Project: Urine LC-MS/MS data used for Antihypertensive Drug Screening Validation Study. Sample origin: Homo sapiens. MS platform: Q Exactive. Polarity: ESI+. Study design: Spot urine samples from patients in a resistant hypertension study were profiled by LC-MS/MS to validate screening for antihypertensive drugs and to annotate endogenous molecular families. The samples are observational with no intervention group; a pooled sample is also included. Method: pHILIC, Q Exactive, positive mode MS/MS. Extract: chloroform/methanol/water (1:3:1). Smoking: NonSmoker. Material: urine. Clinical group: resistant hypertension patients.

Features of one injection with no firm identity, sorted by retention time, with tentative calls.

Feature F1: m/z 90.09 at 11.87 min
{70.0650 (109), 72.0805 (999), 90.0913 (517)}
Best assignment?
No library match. No confident formula. Low-mass fragments fit 72.0805 C4H10N+.

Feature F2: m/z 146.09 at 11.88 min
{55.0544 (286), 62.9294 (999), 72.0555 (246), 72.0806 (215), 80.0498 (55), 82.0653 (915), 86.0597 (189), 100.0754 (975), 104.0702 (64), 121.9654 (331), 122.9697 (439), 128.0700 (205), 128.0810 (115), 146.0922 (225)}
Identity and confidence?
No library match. No confident formula. Low-mass fragments fit 104.0702 C4H10NO2+, 72.0555 C2H6N3+.

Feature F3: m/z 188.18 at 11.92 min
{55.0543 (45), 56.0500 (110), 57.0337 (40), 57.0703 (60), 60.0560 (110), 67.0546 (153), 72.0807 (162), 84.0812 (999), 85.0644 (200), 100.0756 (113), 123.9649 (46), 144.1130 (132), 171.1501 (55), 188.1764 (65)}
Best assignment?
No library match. No confident formula.

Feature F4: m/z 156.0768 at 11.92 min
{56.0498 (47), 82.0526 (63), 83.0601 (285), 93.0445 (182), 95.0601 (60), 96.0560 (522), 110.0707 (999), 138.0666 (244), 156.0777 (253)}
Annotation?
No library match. No confident formula. Low-mass fragments fit 138.0666 C6H8N3O+, 96.0560 C4H6N3+, 95.0601 C5H7N2+, 93.0445 C5H5N2+, 83.0601 C4H7N2+.

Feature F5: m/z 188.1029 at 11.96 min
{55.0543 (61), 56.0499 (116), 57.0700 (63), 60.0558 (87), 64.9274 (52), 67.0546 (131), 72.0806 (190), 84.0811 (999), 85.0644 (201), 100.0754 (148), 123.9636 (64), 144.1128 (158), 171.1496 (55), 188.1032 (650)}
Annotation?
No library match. No confident formula. Low-mass fragments fit 144.1128 C6H14N3O+, 100.0754 C5H10NO+, 85.0644 C5H9O+, 84.0811 C5H10N+, 72.0806 C4H10N+, 57.0700 C4H9+, 56.0499 C3H6N+, 55.0543 C4H7+.

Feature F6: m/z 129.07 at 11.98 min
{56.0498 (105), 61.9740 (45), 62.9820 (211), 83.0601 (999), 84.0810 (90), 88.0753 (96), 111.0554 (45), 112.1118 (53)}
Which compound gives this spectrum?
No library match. No confident formula.

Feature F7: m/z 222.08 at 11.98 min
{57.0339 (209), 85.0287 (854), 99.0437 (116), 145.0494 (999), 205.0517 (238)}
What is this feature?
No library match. No confident formula. Low-mass fragments fit 145.0494 C6H9O4+, 99.0437 C5H7O2+, 85.0287 C4H5O2+, 57.0339 C3H5O+.

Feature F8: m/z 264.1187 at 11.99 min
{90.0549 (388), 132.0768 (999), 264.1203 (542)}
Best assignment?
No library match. No confident formula. Low-mass fragments fit 90.0549 C3H8NO2+.

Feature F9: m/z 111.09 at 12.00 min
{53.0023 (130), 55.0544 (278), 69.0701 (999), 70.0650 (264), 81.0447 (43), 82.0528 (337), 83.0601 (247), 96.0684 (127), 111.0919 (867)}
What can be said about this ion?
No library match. No confident formula. Low-mass fragments fit 83.0601 C4H7N2+, 70.0650 C4H8N+, 69.0701 C5H9+, 55.0544 C4H7+.

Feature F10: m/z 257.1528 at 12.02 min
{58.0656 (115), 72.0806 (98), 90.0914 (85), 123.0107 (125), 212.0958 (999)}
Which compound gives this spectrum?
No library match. No confident formula. Low-mass fragments fit 90.0914 C4H12NO+, 72.0806 C4H10N+, 58.0656 C3H8N+.

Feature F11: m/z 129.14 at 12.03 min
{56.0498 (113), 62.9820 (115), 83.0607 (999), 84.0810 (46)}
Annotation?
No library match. No confident formula. Low-mass fragments fit 56.0498 C3H6N+.

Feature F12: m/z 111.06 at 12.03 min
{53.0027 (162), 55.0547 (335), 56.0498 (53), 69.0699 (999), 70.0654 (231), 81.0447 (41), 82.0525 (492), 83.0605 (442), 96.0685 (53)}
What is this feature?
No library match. No confident formula.

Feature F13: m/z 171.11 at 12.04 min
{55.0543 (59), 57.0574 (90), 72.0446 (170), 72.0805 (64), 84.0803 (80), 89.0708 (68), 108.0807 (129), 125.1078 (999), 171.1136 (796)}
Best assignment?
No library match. No confident formula. Low-mass fragments fit 89.0708 C3H9N2O+, 72.0805 C4H10N+.

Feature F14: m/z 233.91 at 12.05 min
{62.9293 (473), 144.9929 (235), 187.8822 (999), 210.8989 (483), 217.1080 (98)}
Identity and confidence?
Likely inorganic or metal-containing ion.

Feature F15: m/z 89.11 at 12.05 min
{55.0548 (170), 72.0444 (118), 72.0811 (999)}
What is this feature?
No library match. No confident formula.

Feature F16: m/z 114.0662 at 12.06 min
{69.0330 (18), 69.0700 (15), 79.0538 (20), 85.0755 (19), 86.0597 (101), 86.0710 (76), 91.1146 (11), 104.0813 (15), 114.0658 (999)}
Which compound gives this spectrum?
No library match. No confident formula. Low-mass fragments fit 86.0710 C3H8N3+, 86.0597 C4H8NO+, 69.0700 C5H9+.
